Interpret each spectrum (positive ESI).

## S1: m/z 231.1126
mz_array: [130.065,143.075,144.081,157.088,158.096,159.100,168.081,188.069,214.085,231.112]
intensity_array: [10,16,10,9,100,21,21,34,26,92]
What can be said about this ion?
[M+H]+ of C13H14N2O2, probably Tetrahydroharman-3-carboxylic acid, CC1NC(C(=O)O)Cc2c1[nH]c1ccccc21. This scan alone may not settle the call. Estimated probability 0.80. Retention 1.8 min.
Peak formulas, by exact mass: 231.112 C13H15N2O2+ (precursor) | 168.081 C12H10N+ loss of CH5NO2 | 158.096 C11H12N+ loss of C2H3NO2 | 144.081 C10H10N+ loss of C3H5NO2 | 130.065 C9H8N+ indolylmethyl (quinolinium)
Ranked candidates for C13H14N2O2 [M+H]+: Tetrahydroharman-3-carboxylic acid, CC1NC(C(=O)O)Cc2c1[nH]c1ccccc21 0.80 | not listed 0.20

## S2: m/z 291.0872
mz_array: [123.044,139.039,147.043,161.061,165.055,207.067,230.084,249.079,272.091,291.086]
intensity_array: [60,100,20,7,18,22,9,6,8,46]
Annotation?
[M+H]+ of C15H14O6; a weak lead is epicatechin, Oc1cc(O)c2c(c1)OC(c1ccc(O)c(O)c1)C(O)C2 or something close to it. This scan alone may not settle the call. Estimated probability 0.52. Retention 1.6 min.
Peak formulas, by exact mass: 291.086 C15H15O6+ (precursor) | 165.055 C9H9O3+ | 161.061 C10H9O2+ | 147.043 C9H7O2+ | 139.039 C7H7O3+ | 123.044 C7H7O2+
Ranked candidates for C15H14O6 [M+H]+: epicatechin, Oc1cc(O)c2c(c1)OC(c1ccc(O)c(O)c1)C(O)C2 0.32 | 3`,4,4`,5,7-Pentahydroxyflavan, Oc1cc(O)c2c(c1)OC(c1ccc(O)c(O)c1)CC2O 0.04 | not listed 0.64

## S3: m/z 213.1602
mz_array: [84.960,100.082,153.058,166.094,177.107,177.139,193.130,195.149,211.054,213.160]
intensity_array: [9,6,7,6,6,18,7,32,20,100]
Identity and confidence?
Best ion formula, uncertain: C11H21N2O2+. Retention 1.9 min.

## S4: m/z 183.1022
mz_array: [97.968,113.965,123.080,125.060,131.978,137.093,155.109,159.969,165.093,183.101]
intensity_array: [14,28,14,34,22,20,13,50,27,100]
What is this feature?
Composition C10H15O3+; not identified further. This scan alone may not settle the call. Retention 1.5 min.

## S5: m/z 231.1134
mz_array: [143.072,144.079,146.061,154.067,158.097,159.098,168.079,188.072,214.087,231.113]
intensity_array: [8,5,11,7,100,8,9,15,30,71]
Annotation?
[M+H]+ of C13H14N2O2, probably Tetrahydroharman-3-carboxylic acid, CC1NC(C(=O)O)Cc2c1[nH]c1ccccc21. Likely class: Harmala alkaloids. This scan alone may not settle the call. Estimated probability 0.79. Retention 1.8 min.
Peak formulas, by exact mass: 231.113 C13H15N2O2+ (precursor) | 214.087 C13H12NO2+ loss of NH3 | 158.097 C11H12N+ loss of C2H3NO2 | 146.061 C9H8NO+ loss of C4H7NO
Ranked candidates for C13H14N2O2 [M+H]+: Tetrahydroharman-3-carboxylic acid, CC1NC(C(=O)O)Cc2c1[nH]c1ccccc21 0.79 | not listed 0.21

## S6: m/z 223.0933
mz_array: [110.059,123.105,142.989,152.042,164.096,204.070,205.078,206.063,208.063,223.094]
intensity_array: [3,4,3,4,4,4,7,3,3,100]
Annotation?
Best ion formula, uncertain: C10H16NaO4+. This scan alone may not settle the call. Retention 1.5 min.

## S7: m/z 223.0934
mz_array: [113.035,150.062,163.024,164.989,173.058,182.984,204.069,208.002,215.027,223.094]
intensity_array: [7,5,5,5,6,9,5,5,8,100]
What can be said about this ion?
Best ion formula, uncertain: C10H16NaO4+. This scan alone may not settle the call. Retention 1.6 min.

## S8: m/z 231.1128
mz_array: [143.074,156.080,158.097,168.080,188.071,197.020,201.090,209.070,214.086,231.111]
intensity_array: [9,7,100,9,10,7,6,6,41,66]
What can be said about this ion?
Mass differences fit NH3 to 214.086. Ranked ion formulas (unconfirmed): C13H15N2O2+ (28% of fragment height). Top candidate: [M+H]+ of C13H14N2O2. Under C13H15N2O2+: fragments: 214.086 C13H12NO2+, 188.071 C11H10NO2+, 168.080 C12H10N+, 158.097 C11H12N+, 156.080 C11H10N+. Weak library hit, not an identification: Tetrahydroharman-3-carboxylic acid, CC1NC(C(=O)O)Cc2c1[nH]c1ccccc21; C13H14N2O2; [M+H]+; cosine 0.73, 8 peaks. Retention 1.8 min.

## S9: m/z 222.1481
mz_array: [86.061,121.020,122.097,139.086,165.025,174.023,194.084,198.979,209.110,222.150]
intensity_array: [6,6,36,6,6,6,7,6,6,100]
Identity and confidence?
Best ion formula, uncertain: C13H20NO2+. This scan alone may not settle the call. Retention 1.3 min.

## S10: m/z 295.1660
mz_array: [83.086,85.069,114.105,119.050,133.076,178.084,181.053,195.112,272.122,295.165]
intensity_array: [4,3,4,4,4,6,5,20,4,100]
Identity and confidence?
Composition C15H23N2O4+; not identified further. This scan alone may not settle the call. Retention 1.9 min.

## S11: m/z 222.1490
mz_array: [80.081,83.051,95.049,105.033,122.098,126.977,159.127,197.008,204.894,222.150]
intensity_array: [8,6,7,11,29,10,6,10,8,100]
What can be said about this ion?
Best ion formula, uncertain: C13H20NO2+. Retention 1.3 min.

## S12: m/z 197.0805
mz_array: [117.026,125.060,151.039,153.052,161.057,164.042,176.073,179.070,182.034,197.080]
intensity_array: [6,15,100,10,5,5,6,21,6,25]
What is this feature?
[M+H]+ of C10H12O4; best candidate, uncertain: beta-Hydroxypropiovanillone, COc1cc(C(=O)CCO)ccc1O. Likely class: Organooxygen compounds. This scan alone may not settle the call. Estimated probability 0.54. Retention 2.0 min.
Peak formulas, by exact mass: 197.080 C10H13O4+ (precursor) | 179.070 C10H11O3+ loss of H2O | 151.039 C8H7O3+ loss of C2H6O | 125.060 C7H9O2+ loss of C3H4O2
Ranked candidates for C10H12O4 [M+H]+: beta-Hydroxypropiovanillone, COc1cc(C(=O)CCO)ccc1O 0.54 | 3-hydroxy-1-(3-hydroxy-4-methoxyphenyl)propan-1-one, COc1ccc(C(=O)CCO)cc1O 0.03 | not listed 0.43

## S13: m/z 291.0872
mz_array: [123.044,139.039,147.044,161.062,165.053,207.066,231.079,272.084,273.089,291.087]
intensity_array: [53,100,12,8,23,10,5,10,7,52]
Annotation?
Composition C15H15O6+; not identified further. This scan alone may not settle the call. Estimated probability 0.97. Retention 1.6 min.
Peak formulas, by exact mass: 291.087 C15H15O6+ (precursor) | 147.044 C9H7O2+ | 139.039 C7H7O3+ | 123.044 C7H7O2+
Ranked candidates for C15H14O6 [M+H]+: epicatechin, Oc1cc(O)c2c(c1)OC(c1ccc(O)c(O)c1)C(O)C2 0.24 | not listed 0.76

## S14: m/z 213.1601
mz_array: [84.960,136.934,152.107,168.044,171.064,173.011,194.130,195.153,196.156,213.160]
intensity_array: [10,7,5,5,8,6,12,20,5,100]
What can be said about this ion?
Best ion formula, uncertain: C11H21N2O2+. This scan alone may not settle the call. Retention 1.9 min.

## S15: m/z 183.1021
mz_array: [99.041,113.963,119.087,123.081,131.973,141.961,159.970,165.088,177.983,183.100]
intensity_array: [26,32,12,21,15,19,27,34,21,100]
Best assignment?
Composition C10H15O3+; not identified further. This scan alone may not settle the call. Retention 1.5 min.

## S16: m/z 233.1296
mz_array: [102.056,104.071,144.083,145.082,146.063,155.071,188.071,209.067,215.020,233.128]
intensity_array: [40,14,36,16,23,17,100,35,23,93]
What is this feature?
Mass differences fit C2H7N to 188.071. Retention 1.3 min.

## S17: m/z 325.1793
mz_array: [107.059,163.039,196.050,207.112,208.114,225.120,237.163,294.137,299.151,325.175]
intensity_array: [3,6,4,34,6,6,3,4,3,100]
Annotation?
Mass differences fit CH5N to 294.137. Retention 1.8 min.

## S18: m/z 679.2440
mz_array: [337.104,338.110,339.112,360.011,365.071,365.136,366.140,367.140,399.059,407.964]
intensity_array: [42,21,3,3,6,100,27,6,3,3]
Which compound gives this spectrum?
Best ion formula, uncertain: C35H35N8O5S+. This scan alone may not settle the call. Estimated probability 0.73. Retention 1.3 min.
Peak formulas, by exact mass: 338.110 C27H14+•
Ranked candidates for C35H34N8O5S [M+H]+: [C-]#[N+]C(=Cc1cc2c(s1)-c1ccc(N(C)CCOC(=O)NCc3ccc(COc4nc(N)nc5nc[nH]c45)cc3)cc1C2(C)C)C(=O)OC 0.19 | COC(=O)C(C#N)=Cc1cc2c(s1)-c1ccc(N(C)CCOC(=O)NCc3ccc(COc4nc(N)nc5nc[nH]c45)cc3)cc1C2(C)C 0.11 | not listed 0.70

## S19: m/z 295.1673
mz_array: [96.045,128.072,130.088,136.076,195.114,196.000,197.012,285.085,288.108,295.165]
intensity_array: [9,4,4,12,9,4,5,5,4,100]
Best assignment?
Fragments with one fitting formula: 136.076 C8H10NO+. Possible markers: 136.076 (tyrosine immonium). Retention 1.9 min.

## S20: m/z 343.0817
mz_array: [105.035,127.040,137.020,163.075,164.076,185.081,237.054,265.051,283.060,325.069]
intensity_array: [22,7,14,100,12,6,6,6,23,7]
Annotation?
Best ion formula, uncertain: C18H15O7+. Estimated probability 0.83. Retention 1.9 min.
Peak formulas, by exact mass: 283.060 C16H11O5+ loss of C2H4O2 | 237.054 C15H9O3+ | 163.075 C10H11O2+

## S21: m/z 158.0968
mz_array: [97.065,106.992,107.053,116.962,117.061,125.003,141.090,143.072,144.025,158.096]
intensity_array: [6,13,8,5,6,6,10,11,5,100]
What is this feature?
Composition C11H12N+; not identified further. This scan alone may not settle the call. Retention 1.8 min.

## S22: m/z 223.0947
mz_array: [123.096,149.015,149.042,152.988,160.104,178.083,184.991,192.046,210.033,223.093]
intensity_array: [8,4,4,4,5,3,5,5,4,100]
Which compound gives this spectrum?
Best ion formula, uncertain: C10H16NaO4+. This scan alone may not settle the call. Retention 1.6 min.

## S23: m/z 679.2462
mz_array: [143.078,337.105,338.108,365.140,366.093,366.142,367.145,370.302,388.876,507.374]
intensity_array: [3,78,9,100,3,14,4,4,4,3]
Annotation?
Best ion formula, uncertain: C35H35N8O5S+. This scan alone may not settle the call. Estimated probability 0.73. Retention 1.3 min.
Ranked candidates for C35H34N8O5S [M+H]+: [C-]#[N+]C(=Cc1cc2c(s1)-c1ccc(N(C)CCOC(=O)NCc3ccc(COc4nc(N)nc5nc[nH]c45)cc3)cc1C2(C)C)C(=O)OC 0.20 | COC(=O)C(C#N)=Cc1cc2c(s1)-c1ccc(N(C)CCOC(=O)NCc3ccc(COc4nc(N)nc5nc[nH]c45)cc3)cc1C2(C)C 0.09 | not listed 0.71

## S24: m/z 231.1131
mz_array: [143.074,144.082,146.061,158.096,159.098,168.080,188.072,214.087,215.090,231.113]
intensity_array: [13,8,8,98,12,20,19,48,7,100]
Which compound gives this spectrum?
[M+H]+ of C13H14N2O2, probably Tetrahydroharman-3-carboxylic acid, CC1NC(C(=O)O)Cc2c1[nH]c1ccccc21. Likely class: Harmala alkaloids. This scan alone may not settle the call. Estimated probability 0.78. Retention 1.8 min.
Peak formulas, by exact mass: 231.113 C13H15N2O2+ (precursor) | 214.087 C13H12NO2+ loss of NH3 | 168.080 C12H10N+ loss of CH5NO2 | 158.096 C11H12N+ loss of C2H3NO2 | 146.061 C9H8NO+ loss of C4H7NO | 144.082 C10H10N+ loss of C3H5NO2 | 143.074 C10H9N+•
Ranked candidates for C13H14N2O2 [M+H]+: Tetrahydroharman-3-carboxylic acid, CC1NC(C(=O)O)Cc2c1[nH]c1ccccc21 0.78 | not listed 0.22

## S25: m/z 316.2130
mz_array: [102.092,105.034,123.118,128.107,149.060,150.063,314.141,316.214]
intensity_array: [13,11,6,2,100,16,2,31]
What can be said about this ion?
Ion C16H30NO5+, likely [M+H]+ of C16H29NO5; structure open. This scan alone may not settle the call. Estimated probability 0.70. Retention 2.0 min.
Peak formulas, by exact mass: 316.214 C16H30NO5+ (precursor) | 149.060 C9H9O2+ | 105.034 C7H5O+ | 102.092 C5H12NO+
Ranked candidates for C16H29NO5 [M+H]+: COC(=O)CCC(=O)OCCN1C(C)(C)CC(O)CC1(C)C 0.13 | COC(=O)CCC(=O)OC1CC(C)(C)N(CCO)C(C)(C)C1 (in silico) 0.03 | not listed 0.84

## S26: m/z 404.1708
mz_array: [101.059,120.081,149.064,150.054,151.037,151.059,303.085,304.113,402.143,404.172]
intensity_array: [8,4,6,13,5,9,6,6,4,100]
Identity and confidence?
Best ion formula, uncertain: C21H26NO7+. Retention 1.4 min.

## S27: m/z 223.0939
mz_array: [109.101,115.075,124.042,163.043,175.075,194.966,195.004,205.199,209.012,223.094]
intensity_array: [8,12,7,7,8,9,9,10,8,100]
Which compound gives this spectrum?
Best ion formula, uncertain: C10H16NaO4+. This scan alone may not settle the call. Retention 1.5 min.

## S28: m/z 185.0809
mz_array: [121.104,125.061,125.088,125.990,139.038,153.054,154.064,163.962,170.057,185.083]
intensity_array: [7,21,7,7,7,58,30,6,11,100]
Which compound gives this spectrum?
Mass differences fit CH4O to 153.054, C2H6O to 139.038, C2H4O2 to 125.061. Retention 1.9 min.

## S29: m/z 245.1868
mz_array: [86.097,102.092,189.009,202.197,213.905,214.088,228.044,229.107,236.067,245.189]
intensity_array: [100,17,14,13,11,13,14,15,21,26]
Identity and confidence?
Composition C12H25N2O3+; not identified further. This scan alone may not settle the call. Retention 1.7 min.

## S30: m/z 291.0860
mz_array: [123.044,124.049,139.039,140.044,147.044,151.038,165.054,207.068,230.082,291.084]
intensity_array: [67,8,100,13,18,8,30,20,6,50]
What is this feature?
Composition C15H15O6+; not identified further. This scan alone may not settle the call. Estimated probability 0.98. Retention 1.6 min.
Peak formulas, by exact mass: 291.084 C15H15O6+ (precursor) | 147.044 C9H7O2+ | 139.039 C7H7O3+ | 123.044 C7H7O2+
Ranked candidates for C15H14O6 [M+H]+: epicatechin, Oc1cc(O)c2c(c1)OC(c1ccc(O)c(O)c1)C(O)C2 0.24 | 3`,4,4`,5,7-Pentahydroxyflavan, Oc1cc(O)c2c(c1)OC(c1ccc(O)c(O)c1)CC2O 0.05 | not listed 0.71

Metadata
Organism or sample type: Homo sapiens
Instrument: maXis
Preparation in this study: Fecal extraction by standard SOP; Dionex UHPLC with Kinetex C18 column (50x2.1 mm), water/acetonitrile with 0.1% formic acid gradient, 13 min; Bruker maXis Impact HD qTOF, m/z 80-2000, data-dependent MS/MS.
Run details: material: feces
Study: Danone fermentation study
